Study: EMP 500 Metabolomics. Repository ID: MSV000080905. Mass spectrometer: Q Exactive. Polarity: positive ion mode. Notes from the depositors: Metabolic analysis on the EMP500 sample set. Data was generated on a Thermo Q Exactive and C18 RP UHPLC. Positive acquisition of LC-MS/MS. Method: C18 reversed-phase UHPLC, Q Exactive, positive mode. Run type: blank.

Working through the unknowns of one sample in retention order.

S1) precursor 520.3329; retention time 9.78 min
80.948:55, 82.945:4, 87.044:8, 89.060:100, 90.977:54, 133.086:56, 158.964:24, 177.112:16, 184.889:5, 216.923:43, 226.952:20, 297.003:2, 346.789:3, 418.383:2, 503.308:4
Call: Likely undecaethylene glycol, OCCOCCOCCOCCOCCOCCOCCOCCOCCOCCOCCO or a close isomer (C22H46O12, [M+NH4]+). Some main peaks are unassigned, so the spectrum may be mixed.

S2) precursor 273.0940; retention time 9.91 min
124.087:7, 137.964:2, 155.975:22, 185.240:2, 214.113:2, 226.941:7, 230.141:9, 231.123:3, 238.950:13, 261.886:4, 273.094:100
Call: Tentative composition C10H18NaO7+. This ion alone may not settle the call.

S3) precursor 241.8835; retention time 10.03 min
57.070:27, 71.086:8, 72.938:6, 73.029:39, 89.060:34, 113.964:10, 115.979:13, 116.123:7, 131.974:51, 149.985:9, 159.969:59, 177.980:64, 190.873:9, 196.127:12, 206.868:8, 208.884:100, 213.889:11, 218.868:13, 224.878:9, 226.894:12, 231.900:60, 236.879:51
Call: Likely inorganic or metal-containing ion.

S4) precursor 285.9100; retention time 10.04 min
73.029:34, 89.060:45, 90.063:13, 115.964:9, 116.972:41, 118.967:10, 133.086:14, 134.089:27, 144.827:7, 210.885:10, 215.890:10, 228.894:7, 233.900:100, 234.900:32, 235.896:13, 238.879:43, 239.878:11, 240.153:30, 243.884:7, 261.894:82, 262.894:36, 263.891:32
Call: Likely inorganic or metal-containing ion.

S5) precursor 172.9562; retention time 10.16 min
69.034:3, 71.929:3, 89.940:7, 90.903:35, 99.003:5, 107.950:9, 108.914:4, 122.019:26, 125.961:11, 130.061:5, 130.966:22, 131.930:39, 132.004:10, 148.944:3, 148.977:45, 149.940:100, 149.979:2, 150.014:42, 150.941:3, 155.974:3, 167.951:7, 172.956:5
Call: Likely inorganic or metal-containing ion.

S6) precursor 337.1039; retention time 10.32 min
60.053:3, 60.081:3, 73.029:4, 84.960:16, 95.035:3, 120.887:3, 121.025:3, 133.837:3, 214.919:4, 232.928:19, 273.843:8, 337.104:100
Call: Small ions: 73.029 C3H5O2+, 60.081 C3H10N+.

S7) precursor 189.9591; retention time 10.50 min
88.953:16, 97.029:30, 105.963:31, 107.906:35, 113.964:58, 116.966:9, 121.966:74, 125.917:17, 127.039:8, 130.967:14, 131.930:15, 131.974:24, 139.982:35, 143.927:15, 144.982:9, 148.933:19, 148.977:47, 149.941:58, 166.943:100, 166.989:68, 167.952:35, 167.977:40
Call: Likely inorganic or metal-containing ion.

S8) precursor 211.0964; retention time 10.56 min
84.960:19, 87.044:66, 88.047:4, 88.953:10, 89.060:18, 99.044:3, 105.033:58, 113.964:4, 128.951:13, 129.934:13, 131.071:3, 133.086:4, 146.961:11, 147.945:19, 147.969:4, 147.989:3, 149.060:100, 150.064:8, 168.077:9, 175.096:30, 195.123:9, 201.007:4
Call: Tentatively 2-(2-Hydroxyethoxy)ethyl benzoate, O=C(OCCOCCO)c1ccccc1 or a related isomer (C11H14O4, [M+H]+).
Candidates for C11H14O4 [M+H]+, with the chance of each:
- 0.40 2-(2-Hydroxyethoxy)ethyl benzoate, O=C(OCCOCCO)c1ccccc1
- 0.60 something else
Peak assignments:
- 87.044: C4H7O2+
- 89.060: C4H9O2+
- 105.033: C7H5O+
- 149.060: C9H9O2+ (loss of C2H6O2)
